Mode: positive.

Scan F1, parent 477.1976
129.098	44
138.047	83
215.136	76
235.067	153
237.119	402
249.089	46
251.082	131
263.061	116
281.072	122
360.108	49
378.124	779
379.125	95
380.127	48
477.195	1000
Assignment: Ion C20H30N4NaO8+, likely [M+Na]+ of C20H30N4O8; structure open. (p = 0.90). It comes off at 2.5 min.
Fragment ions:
  215.136 C8H20N2NaO3+
  360.108 C18H18NO7+ loss of C2H12N3NaO
  477.195 C20H30N4NaO8+ precursor
Structure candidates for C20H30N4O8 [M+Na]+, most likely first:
  CC(C)C(NC(=O)C1CCCN1C(=O)C(CCC(=O)O)NC(=O)C1CCC(=O)N1)C(=O)O (in silico), p=0.21
  none of these, p=0.79

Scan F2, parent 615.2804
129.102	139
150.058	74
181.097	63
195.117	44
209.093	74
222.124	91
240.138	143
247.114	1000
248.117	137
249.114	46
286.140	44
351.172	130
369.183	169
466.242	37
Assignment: Ion C26H43N6O9S+, likely [M+H]+ of C26H42N6O9S; structure open. Likely class: Polypeptides. (p = 0.90). It comes off at 1.9 min.
Fragment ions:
  129.102 C6H13N2O+
  150.058 C5H12NO2S+
  181.097 C9H13N2O2+
  195.117 C15H15+
Structure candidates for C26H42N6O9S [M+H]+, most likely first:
  CSCCC(NC(=O)C1CCCN1C(=O)C(CCC(=O)O)NC(=O)C(CCCCN)NC(=O)C1CCC(=O)N1)C(=O)O (in silico), p=0.21
  none of these, p=0.79

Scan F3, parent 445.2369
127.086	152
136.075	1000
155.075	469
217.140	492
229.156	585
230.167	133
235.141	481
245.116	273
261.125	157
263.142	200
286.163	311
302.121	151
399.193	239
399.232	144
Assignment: Mass differences fit CH2O2 to 399.232, C2H6O to 399.193. It comes off at 4.9 min.

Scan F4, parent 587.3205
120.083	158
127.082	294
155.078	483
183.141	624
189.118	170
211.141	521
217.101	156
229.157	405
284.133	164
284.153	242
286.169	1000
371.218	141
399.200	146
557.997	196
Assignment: Ion C29H43N6O7+, likely [M+H]+ of C29H42N6O7; structure open. Likely class: Polypeptides. A better scan would help confirm this. (p = 0.89). It comes off at 4.2 min.
Fragment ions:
  229.157 C16H21O+
  284.133 C11H18N5O4+
  284.153 C8H22N5O6+
  286.169 C8H24N5O6+

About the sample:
Species: Staphylococcus aureus
Mass spectrometer: impact
Medium: RPMI + 10% LB
Method: positive polarity, MS2
Strain: D712
Time: 1.50 h
Dataset: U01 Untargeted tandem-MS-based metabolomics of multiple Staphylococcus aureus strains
